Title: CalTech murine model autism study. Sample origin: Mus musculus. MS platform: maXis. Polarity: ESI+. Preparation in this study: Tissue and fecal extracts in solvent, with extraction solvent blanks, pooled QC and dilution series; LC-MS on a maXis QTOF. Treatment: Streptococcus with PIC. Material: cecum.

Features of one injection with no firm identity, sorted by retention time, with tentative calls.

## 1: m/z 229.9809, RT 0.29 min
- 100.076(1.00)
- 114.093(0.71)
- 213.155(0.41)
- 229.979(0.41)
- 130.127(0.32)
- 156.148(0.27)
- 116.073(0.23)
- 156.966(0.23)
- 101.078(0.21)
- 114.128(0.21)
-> Formula: undetermined. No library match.

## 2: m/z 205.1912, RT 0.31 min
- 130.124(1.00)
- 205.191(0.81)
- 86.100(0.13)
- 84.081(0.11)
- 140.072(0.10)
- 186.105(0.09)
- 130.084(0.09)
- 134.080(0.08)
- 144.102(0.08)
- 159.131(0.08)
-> Ion formula probably C10H25N2O2+.

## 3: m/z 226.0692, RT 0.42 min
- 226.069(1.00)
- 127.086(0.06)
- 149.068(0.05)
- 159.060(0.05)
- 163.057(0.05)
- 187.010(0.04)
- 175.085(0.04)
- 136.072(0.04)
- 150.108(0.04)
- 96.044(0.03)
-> Ion formula C8H13NNaO5+; adduct and structure open. This ion alone may not settle the call.
